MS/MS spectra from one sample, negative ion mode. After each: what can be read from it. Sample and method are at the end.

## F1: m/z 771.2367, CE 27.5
610.1498 2
609.1469 11 C27H29O16-
462.0795 4
341.1244 2
301.0352 7 C15H9O7-
300.0268 9
299.0199 22
271.0251 16
151.0038 2
138.0644 5
137.0610 100 C8H9O2-
119.0504 6 C8H7O-
106.0425 3
59.0138 3
What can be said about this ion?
Tentative composition C34H43O20-.

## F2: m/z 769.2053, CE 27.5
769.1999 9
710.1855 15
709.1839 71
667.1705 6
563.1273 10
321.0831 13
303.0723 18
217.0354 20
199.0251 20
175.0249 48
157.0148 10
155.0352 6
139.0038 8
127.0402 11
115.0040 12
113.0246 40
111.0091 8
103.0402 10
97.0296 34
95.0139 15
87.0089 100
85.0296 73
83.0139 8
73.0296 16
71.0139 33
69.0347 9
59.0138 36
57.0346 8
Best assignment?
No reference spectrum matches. No confident formula. Losses from the precursor: C2H4O2 to 709.1839. Small ions: 157.0148 C6H5O5-, 155.0352 C7H7O4-, 127.0402 C6H7O3-, 115.0040 C4H3O4-, 113.0246 C5H5O3-, 111.0091 C5H3O3-, 103.0402 C4H7O3-, 97.0296 C5H5O2-, 95.0139 C5H3O2-, 87.0089 C3H3O3-, 85.0296 C4H5O2-, 83.0139 C4H3O2-, 73.0296 C3H5O2-, 71.0139 C3H3O2-, 69.0347 C4H5O-, 59.0138 C2H3O2-, 57.0346 C3H5O-. Often a marker: 113.0246 (hexuronic acid or hexose fragment); isomers are possible.

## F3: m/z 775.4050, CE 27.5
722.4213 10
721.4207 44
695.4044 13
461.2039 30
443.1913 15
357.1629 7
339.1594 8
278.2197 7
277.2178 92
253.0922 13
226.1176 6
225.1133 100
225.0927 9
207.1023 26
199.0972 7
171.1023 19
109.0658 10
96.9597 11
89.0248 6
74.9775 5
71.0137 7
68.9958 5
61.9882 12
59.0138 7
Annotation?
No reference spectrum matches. No confident formula. Small ions: 109.0658 C7H9O-, 89.0248 C3H5O3-, 71.0137 C3H3O2-, 59.0138 C2H3O2-.

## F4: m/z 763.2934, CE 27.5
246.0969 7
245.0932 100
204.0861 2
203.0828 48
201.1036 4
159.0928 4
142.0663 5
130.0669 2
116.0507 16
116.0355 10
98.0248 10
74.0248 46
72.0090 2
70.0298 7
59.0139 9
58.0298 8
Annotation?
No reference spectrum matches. No confident formula. Small ions: 116.0507 C8H6N-, 116.0355 C4H6NO3-, 98.0248 C4H4NO2-, 74.0248 C2H4NO2-, 70.0298 C3H4NO-, 59.0139 C2H3O2-, 58.0298 C2H4NO-. Often a marker: 74.0248 (glycinate); isomers are possible.

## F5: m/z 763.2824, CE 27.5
704.2635 13
703.2612 54 C35H43O15-
641.2631 4
515.3039 2
396.1527 13
395.1500 100 C23H23O6-
380.1266 13 C22H20O6-•
379.1220 5
366.1069 3
365.1034 23 C21H17O6-
337.1078 6 C20H17O5-
326.0793 2
321.1129 6 C20H17O4-
311.0569 6 C17H11O6-
309.1126 2
296.0326 3
242.0948 4
221.0817 4 C12H13O4-
203.0714 10 C12H11O3-
177.0916 5 C11H13O2-
163.0039 3
161.0245 14 C9H5O3-
101.0245 2
96.9603 8
85.0296 3
71.0139 5 C3H3O2-
61.9883 2
59.0139 9 C2H3O2-
Which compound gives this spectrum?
Tentative composition C37H47O17-.

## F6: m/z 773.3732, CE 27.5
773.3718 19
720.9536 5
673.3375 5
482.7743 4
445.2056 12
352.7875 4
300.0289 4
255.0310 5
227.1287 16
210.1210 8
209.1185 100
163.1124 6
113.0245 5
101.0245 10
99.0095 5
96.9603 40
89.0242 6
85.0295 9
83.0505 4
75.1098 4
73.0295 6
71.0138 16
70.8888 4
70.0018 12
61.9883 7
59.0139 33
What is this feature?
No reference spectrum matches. No confident formula. Small ions: 113.0245 C5H5O3-, 101.0245 C4H5O3-, 89.0242 C3H5O3-, 85.0295 C4H5O2-, 73.0295 C3H5O2-, 71.0138 C3H3O2-, 59.0139 C2H3O2-.

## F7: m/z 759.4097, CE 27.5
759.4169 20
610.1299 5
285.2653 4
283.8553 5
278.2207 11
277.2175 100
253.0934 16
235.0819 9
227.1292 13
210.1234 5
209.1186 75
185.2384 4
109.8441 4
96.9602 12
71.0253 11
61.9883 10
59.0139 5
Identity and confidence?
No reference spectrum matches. No confident formula. Small ions: 71.0253 C2H3N2O-, 59.0139 C2H3O2-.

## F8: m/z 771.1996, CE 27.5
771.1996 60 C33H39O21- (precursor)
610.1501 8
609.1469 38 C27H29O16-
463.0871 8
462.0803 14 C21H18O12-•
302.0393 4
301.0353 42 C15H9O7-
300.0268 34
299.0199 100
272.0285 6
271.0250 61
255.0303 5
243.0299 5 C13H7O5-
227.0352 3
199.0408 3
178.9988 2
151.0040 9
107.0141 2
59.0139 4
Annotation?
Tentatively Quercetin 3-galactoside-7-neohesperidoside, CC1OC(OC2C(Oc3cc(O)c4c(=O)c(OC5OC(CO)C(O)C(O)C5O)c(-c5ccc(O)c(O)c5)oc4c3)OC(CO)C(O)C2O)C(O)C(O)C1O or a related isomer (C33H40O21, [M-H]-).
Possible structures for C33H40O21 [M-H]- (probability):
  CC1OC(Oc2c(-c3ccc(O)c(O)c3)oc3cc(OC4OC(CO)C(O)C(O)C4O)cc(O)c3c2=O)C(OC2OC(CO)C(O)C(O)C2O)C(O)C1O 0.20
  CC1OC(OC2C(Oc3c(-c4ccc(O)c(O)c4)oc4cc(OC5OC(CO)C(O)C(O)C5O)cc(O)c4c3=O)OC(CO)C(O)C2O)C(O)C(O)C1O 0.15
  Quercetin 3-galactoside-7-neohesperidoside, CC1OC(OC2C(Oc3cc(O)c4c(=O)c(OC5OC(CO)C(O)C(O)C5O)c(-c5ccc(O)c(O)c5)oc4c3)OC(CO)C(O)C2O)C(O)C(O)C1O 0.13
  quercetin 3-rutinoside-7-galactoside, CC1OC(OCC2OC(Oc3c(-c4ccc(O)c(O)c4)oc4cc(OC5OC(CO)C(O)C(O)C5O)cc(O)c4c3=O)C(O)C(O)C2O)C(O)C(O)C1O 0.12
  other 0.40

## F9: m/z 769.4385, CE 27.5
769.4404 59 C40H65O14- (precursor)
738.4173 29
737.4117 100 C39H61O13-
719.3975 2
477.1949 3
277.2177 34 C18H29O2-
227.1286 4 C12H19O4-
210.1213 6
209.1184 79 C12H17O3-
175.0253 5 C6H7O6-
165.1284 4 C11H17O-
163.1127 6 C11H15O-
117.0199 3
113.0247 22 C5H5O3-
103.0037 3
99.0088 10 C4H3O3-
95.0139 8 C5H3O2-
89.0244 4
87.0087 8 C3H3O3-
85.0296 24 C4H5O2-
84.0220 4
83.0504 8 C5H7O-
75.0088 23 C2H3O3-
72.9931 7 C2HO3-
71.0139 22 C3H3O2-
61.9883 6
59.0138 15 C2H3O2-
57.0345 4
Identity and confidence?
Likely formula C40H66O14 ([M-H]-, ion C40H65O14-).

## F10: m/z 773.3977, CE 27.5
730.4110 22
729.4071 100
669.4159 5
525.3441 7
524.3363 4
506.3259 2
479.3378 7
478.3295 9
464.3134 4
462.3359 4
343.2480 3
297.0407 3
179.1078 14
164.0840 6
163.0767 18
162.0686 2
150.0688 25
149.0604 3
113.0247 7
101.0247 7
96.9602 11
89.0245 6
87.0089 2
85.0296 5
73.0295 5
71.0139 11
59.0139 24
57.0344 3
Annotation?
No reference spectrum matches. No confident formula. Losses from the precursor: CO2 to 729.4071. Small ions: 113.0247 C5H5O3-, 101.0247 C4H5O3-, 89.0245 C3H5O3-, 71.0139 C3H3O2-, 59.0139 C2H3O2-.

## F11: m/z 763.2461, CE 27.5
704.2278 25
703.2249 100 C34H39O16-
409.1292 5 C23H21O7-
391.1173 6
379.0829 2
376.0965 3
361.0726 4 C21H13O6-
217.0505 2
191.0569 6 C7H11O6-
173.0603 3
161.0246 13 C9H5O3-
131.0351 21 C5H7O4-
113.0247 4
101.0244 7 C4H5O3-
96.9601 5
89.0246 9 C3H5O3-
87.0089 11 C3H3O3-
85.0295 5 C4H5O2-
83.0141 2
73.0295 5 C3H5O2-
72.9932 2
71.0139 15 C3H3O2-
59.0139 23 C2H3O2-
What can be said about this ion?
Tentative composition C36H43O18-.

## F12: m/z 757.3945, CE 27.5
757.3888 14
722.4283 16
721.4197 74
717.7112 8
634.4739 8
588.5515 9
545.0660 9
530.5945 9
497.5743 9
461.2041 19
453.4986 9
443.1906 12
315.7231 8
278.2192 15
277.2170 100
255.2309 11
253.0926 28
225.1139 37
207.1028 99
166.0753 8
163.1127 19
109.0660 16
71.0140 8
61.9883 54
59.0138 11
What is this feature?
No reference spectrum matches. No confident formula. Losses from the precursor: HCl to 721.4197. Small ions: 163.1127 C11H15O-, 109.0660 C7H9O-, 71.0140 C3H3O2-, 59.0138 C2H3O2-.

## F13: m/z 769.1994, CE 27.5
313.0692 17
312.0642 100 C17H12O6-•
298.0472 7
297.0406 30 C16H9O6-
269.0457 3
242.0546 3
241.0509 38 C14H9O4-
226.0274 6
213.0556 4
209.0820 20 C11H13O4-
203.0715 6 C12H11O3-
198.0322 4
194.0586 9
185.0608 4
179.0353 8 C9H7O4-
176.0480 3
173.0611 6 C11H9O2-
161.0246 6 C9H5O3-
157.0663 3
113.0247 4
101.0245 5 C4H5O3-
96.9601 11
89.0245 3
85.0297 4
73.0296 3
71.0139 8 C3H3O2-
61.9884 4
59.0138 15 C2H3O2-
Best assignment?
Tentative composition C37H37O18-.

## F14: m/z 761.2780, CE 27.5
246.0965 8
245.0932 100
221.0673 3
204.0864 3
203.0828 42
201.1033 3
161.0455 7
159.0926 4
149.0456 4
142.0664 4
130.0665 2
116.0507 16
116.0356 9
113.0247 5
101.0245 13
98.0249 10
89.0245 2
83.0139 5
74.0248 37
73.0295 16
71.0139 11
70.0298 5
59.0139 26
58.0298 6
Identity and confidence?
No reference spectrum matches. No confident formula. Small ions: 161.0455 C6H9O5-, 116.0507 C8H6N-, 116.0356 C4H6NO3-, 101.0245 C4H5O3-, 98.0249 C4H4NO2-, 83.0139 C4H3O2-, 74.0248 C2H4NO2-, 73.0295 C3H5O2-, 71.0139 C3H3O2-, 70.0298 C3H4NO-, 59.0139 C2H3O2-, 58.0298 C2H4NO-. Often a marker: 74.0248 (glycinate); isomers are possible.

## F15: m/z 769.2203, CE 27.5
769.2178 100 C34H41O20- (precursor)
503.1899 5
358.1367 4
357.1350 6 C20H21O6-
315.0496 24
314.0435 94 C16H10O7-•
300.0252 19
299.0200 100
285.0408 14 C15H9O6-
272.0285 5
271.0250 55
270.0164 9
257.0452 5 C14H9O5-
255.0300 19
245.0936 16
243.0301 38 C13H7O5-
242.0221 6
227.0351 8 C13H7O4-
215.0347 6 C12H7O4-
203.0822 5
199.0400 9 C12H7O3-
151.0400 8 C8H7O3-
151.0036 12
136.0165 5
101.0247 7 C4H5O3-
74.0248 6
71.0139 8 C3H3O2-
59.0139 17 C2H3O2-
Best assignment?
Tentatively COc1cc(-c2oc3cc(O)cc(O)c3c(=O)c2OC2OC(COC3OC(C)C(O)C(O)C3O)C(OC3OC(C)C(O)C(O)C3O)C(O)C2O)ccc1O or a related isomer (C34H42O20, [M-H]-).
Possible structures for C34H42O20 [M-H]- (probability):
  Typhaneoside, COc1cc(-c2oc3cc(O)cc(O)c3c(=O)c2OC2OC(COC3OC(C)C(O)C(O)C3O)C(O)C(O)C2OC2OC(C)C(O)C(O)C2O)ccc1O 0.30
  COc1cc(-c2oc3cc(O)cc(O)c3c(=O)c2OC2OC(COC3OC(C)C(O)C(O)C3OC3OC(C)C(O)C(O)C3O)C(O)C(O)C2O)ccc1O 0.08
  COc1cc(-c2c(OC3OC(COC4OC(C)C(O)C(O)C4O)C(O)C(O)C3OC3OC(C)C(O)C(O)C3O)oc3c(O)cc(O)cc3c2=O)ccc1O 0.08
  COc1cc(-c2oc3cc(O)cc(O)c3c(=O)c2OC2OC(COC3OC(C)C(O)C(O)C3O)C(OC3OC(C)C(O)C(O)C3O)C(O)C2O)ccc1O 0.06
  COc1cc(-c2oc3cc(O)cc(O)c3c(=O)c2OC2(C3OC(C)C(O)C(O)C3O)OC(COC3OC(C)C(O)C(O)C3O)C(O)C(O)C2O)ccc1O 0.06
  other 0.42

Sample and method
Species named by the depositors: Amorpha fruticosa
Acquired on: Q Exactive
Project: Reference metabolome of Amorpha fruticosa, several tissues, redundant spectra removed
